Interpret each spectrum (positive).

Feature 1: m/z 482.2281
126.0197/4 148.0756/4[C9H10NO+] 149.0992/4 152.0715/5 166.0871/10 180.1018/11[C10H14NO2+] 181.1031/4 224.0929/5 271.1475/6[C21H19+] 295.1417/4 299.1387/7[C17H19N2O3+] 303.1673/4 313.1545/5[C18H21N2O3+] 330.1580/12[C21H20N3O+] 331.1655/22[C18H23N2O4+] 332.1690/10 341.1481/6[C19H21N2O4+] 353.2496/3 358.1523/25[C19H22N2O5+•] 359.1595/100[C19H23N2O5+] 360.1653/14 369.1940/5[C25H25N2O+] 387.2471/4 427.2153/5 451.2441/9 463.2583/6 464.2780/5
Assignment: C26H32N3O6+; most likely C26H31N3O6 as [M+H]+. No structure assigned. Class: Tetrapyrroles and derivatives. Estimated probability 0.75. It comes off at 270 s.

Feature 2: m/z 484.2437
119.0845/3 145.1002/3 148.0739/6 152.0697/9[C8H10NO2+] 157.0987/4 159.1148/4 166.0850/8[C9H12NO2+] 178.0861/4[C10H12NO2+] 179.0936/4 180.1013/9[C10H14NO2+] 269.1140/3 271.0586/3 271.1436/11[C16H19N2O2+] 272.1381/3 299.1391/13[C17H19N2O3+] 300.1464/4 307.2464/4 329.1503/4 330.1589/8 331.1670/37[C21H21N3O+•] 332.1660/7 341.1495/7[C19H21N2O4+] 353.2502/10 358.1518/33[C19H22N2O5+•] 359.1602/100[C19H23N2O5+] 360.1615/23 361.1599/5 482.2299/5
Assignment: Tentative composition C26H34N3O6+. This spectrum alone may not be enough to confirm it. Estimated probability 0.57. It comes off at 271 s.

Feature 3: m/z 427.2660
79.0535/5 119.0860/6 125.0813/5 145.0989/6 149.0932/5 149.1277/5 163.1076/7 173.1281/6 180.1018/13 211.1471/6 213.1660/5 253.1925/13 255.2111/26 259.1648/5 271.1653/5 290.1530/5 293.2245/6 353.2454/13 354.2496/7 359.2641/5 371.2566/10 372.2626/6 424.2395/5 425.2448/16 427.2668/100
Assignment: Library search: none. Formula: undetermined. Fragments with one fitting formula: 173.1281 C8H17N2O2+, 163.1076 C6H15N2O3+, 149.1277 C6H17N2O2+, 125.0813 C5H9N4+, 79.0535 C6H7+. It comes off at 275 s.

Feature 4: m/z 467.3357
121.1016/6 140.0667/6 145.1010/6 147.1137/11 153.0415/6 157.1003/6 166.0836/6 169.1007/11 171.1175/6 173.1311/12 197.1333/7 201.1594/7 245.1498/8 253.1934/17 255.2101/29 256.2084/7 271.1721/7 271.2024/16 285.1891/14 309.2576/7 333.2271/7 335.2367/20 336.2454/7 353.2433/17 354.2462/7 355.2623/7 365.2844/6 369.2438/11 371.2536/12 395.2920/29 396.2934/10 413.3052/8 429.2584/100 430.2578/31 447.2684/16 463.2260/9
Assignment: C27H47O6+; most likely C27H46O6 as [M+H]+. No structure assigned. Some main peaks are unassigned, so the spectrum may be mixed. It comes off at 298 s.

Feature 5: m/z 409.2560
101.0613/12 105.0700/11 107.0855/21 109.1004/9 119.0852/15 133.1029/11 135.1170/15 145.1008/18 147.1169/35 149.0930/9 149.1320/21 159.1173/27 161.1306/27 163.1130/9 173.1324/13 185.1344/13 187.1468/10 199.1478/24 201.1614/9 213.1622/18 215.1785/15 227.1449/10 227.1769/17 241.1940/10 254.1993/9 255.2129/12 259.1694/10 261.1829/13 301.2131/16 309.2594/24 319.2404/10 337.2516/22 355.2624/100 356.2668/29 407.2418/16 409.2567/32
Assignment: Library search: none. Formula: undetermined. Fragments with one fitting formula: 173.1324 C13H17+, 149.1320 C11H17+, 147.1169 C11H15+, 145.1008 C11H13+, 135.1170 C10H15+, 119.0852 C9H11+, 109.1004 C8H13+, 107.0855 C8H11+, 105.0700 C8H9+. It comes off at 324 s.

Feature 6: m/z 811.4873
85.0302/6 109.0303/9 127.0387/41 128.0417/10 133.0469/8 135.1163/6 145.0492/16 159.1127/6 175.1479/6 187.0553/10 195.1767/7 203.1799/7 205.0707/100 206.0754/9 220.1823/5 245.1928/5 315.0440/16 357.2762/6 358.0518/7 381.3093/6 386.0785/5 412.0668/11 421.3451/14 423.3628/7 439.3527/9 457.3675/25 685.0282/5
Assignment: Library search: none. Formula: undetermined. Fragments with one fitting formula: 159.1127 C7H15N2O2+, 145.0492 C6H9O4+, 135.1163 C10H15+, 127.0387 C6H7O3+. It comes off at 325 s.

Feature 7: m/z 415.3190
81.0705/7[C6H9+] 93.0703/8[C7H9+] 95.0839/9 105.0687/17[C8H9+] 107.0845/11[C8H11+] 119.0847/14[C9H11+] 121.1002/6[C9H13+] 133.1010/18[C10H13+] 135.1168/19[C10H15+] 145.0992/11 147.1157/28[C11H15+] 149.1314/19[C11H17+] 159.1175/9 161.1321/25[C12H17+] 163.1101/8 163.1491/9 173.1325/13[C13H17+] 175.1479/19[C13H19+] 181.1202/9 185.1320/7[C14H17+] 187.1481/9[C14H19+] 195.1367/12[C12H19O2+] 201.1656/16 207.1349/6 215.1798/16[C16H23+] 229.1936/10[C17H25+] 243.2089/8 247.1686/8[C16H23O2+] 261.1851/13[C17H25O2+] 321.2570/10[C24H33+] 339.2693/6 357.2776/100[C24H37O2+] 358.2819/24 397.2740/11 413.2343/6 413.2690/7
Assignment: [M+H-2H2O]+ of C27H46O5; a weak lead is CC(CCC(=O)OCCCO)C1CCC2C3CCC4CC(O)CCC4(C)C3CC(O)C12C or something close to it. Class: Steroids and steroid derivatives. Estimated probability 0.61. It comes off at 338 s.
Chance of each structure: CC(CCC(=O)OCCCO)C1CCC2C3CCC4CC(O)CCC4(C)C3CC(O)C12C as [M+H-2H2O]+ 0.31; CC(CCC(=O)OCCCO)C1CCC2C3C(O)CC4CC(O)CCC4(C)C3CCC12C as [M+H-2H2O]+ 0.14; C=CCOC(=O)CCC(C)C1CCC2C3CCC4CC(O)CCC4(C)C3CC(O)C12C as [M+H-H2O]+ 0.07; COCCOC(=O)CCC(C)C1CCC2C3CCC4CC(O)CCC4(C)C3CC(O)C12C as [M+H-2H2O]+ 0.03; other 0.45

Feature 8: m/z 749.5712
149.1351/6 175.1456/5 187.1482/7[C14H19+] 215.1783/5[C16H23+] 335.2123/15 338.1030/5 339.2686/6[C24H35O+] 340.2706/5 356.1817/5 357.2023/33 357.2779/100[C24H37O2+] 358.2825/25 359.2206/13[C22H31O4+] 359.2827/6 369.1925/6 370.2096/8 372.2153/7 373.1992/6[C22H29O5+] 377.0407/6 409.2553/10 421.2103/5 435.2788/5 437.1994/7 481.0839/12
Assignment: Tentative composition C48H77O6+. Another ion of the same compound would help confirm this. Estimated probability 0.57. It comes off at 340 s.

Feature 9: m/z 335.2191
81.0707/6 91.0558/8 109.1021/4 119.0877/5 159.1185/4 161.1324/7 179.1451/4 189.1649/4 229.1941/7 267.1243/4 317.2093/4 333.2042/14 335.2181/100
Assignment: Tentative composition C18H32NaO4+. It comes off at 342 s.

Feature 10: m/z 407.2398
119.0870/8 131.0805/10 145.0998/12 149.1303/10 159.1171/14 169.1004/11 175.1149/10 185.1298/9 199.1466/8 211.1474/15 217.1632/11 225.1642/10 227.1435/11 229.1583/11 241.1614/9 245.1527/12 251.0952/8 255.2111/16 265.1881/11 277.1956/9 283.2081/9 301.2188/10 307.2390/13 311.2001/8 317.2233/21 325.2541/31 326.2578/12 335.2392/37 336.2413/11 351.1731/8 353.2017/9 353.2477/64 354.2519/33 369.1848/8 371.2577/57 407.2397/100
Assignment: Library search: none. Formula: undetermined. Fragments with one fitting formula: 169.1004 C13H13+, 159.1171 C12H15+. It comes off at 358 s.

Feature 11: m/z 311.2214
81.0703/6[C6H9+] 83.0503/6 91.0531/3 93.0710/7 95.0492/4[C6H7O+] 95.0856/6[C7H11+] 97.1012/8[C7H13+] 105.0700/5[C8H9+] 107.0496/6[C7H7O+] 119.0840/6 121.0639/6[C8H9O+] 123.0791/3 125.0965/3 135.1177/3 165.1201/3 175.1087/3 179.1428/4 204.0361/4 275.2013/12 293.2102/100[C18H29O3+] 294.2152/13
Assignment: C18H31O4+; most likely C18H30O4 as [M+H]+. No structure assigned. Estimated probability 0.80. It comes off at 384 s.

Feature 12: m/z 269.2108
67.0538/6[C5H7+] 79.0530/6[C6H7+] 81.0684/14 82.0741/3 84.9592/4 85.1027/3 91.0534/4 95.0864/10 97.0994/4 99.0439/4[C5H7O2+] 107.0852/7[C8H11+] 109.1029/3 113.0600/5[C6H9O2+] 113.0965/5[C7H13O+] 121.1006/11[C9H13+] 123.1181/3 131.0842/4 135.1190/3 141.1262/26[C9H17O+] 142.1304/6 155.1063/100[C9H15O2+] 156.1099/14 167.1441/3 223.2073/7
Assignment: Tentative composition C16H29O3+. This spectrum alone may not be enough to confirm it. Estimated probability 0.75. It comes off at 385 s.

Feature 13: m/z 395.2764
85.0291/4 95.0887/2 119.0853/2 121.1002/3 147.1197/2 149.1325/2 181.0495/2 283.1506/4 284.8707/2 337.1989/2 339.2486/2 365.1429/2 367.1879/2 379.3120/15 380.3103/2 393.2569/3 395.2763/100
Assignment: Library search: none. Formula: undetermined. Fragments with one fitting formula: 149.1325 C11H17+, 121.1002 C9H13+, 119.0853 C9H11+. It comes off at 387 s.

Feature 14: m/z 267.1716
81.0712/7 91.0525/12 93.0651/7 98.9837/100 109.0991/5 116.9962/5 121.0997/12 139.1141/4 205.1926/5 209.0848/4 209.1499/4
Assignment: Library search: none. Ranked ion formulas (unconfirmed): C12H28O4P+ (score 0.17, explains 29%). It comes off at 391 s.

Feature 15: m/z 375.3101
67.0545/8[C5H7+] 69.0696/10[C5H9+] 79.0526/12 81.0702/23[C6H9+] 83.0850/32[C6H11+] 93.0699/29[C7H9+] 95.0850/54[C7H11+] 97.0649/10[C6H9O+] 97.1012/28[C7H13+] 107.0841/28 109.1012/39[C8H13+] 111.0805/13[C7H11O+] 111.1172/18[C8H15+] 121.1003/81[C9H13+] 123.1171/21[C9H15+] 125.0952/7[C8H13O+] 135.1158/87[C10H15+] 136.1208/10 137.1315/12[C10H17+] 149.1320/46[C11H17+] 151.1474/14[C11H19+] 153.1278/10[C10H17O+] 163.1477/21[C12H19+] 165.1635/17[C12H21+] 177.1648/10 191.1788/6[C14H23+] 205.1944/5[C15H25+] 247.2412/74[C18H31+] 248.2453/14 265.2518/100[C18H33O+] 266.2540/15 319.1945/10 337.2060/13 339.2898/80[C21H39O3+] 340.2937/12 355.2174/6
Assignment: Probably MG 18:0;O, C21H42O5, as [M+H]+. Estimated probability 0.86. It comes off at 410 s.

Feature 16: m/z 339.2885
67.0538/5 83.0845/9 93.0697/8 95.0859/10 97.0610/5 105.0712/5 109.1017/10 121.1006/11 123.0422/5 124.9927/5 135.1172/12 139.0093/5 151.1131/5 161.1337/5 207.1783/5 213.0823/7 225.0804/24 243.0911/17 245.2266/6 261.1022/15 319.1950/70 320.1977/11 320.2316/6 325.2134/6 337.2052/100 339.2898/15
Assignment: Composition C21H39O3+; not identified further. May be an in-source fragment. Some main peaks are unassigned, so the spectrum may be mixed. It comes off at 410 s.

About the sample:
Species: Acinonyx jubatus
MS platform: maXis
Method: C18 positive ESI maXis
Material: feces
Health: healthy
Treatment: original diet (Special Beef)
Title: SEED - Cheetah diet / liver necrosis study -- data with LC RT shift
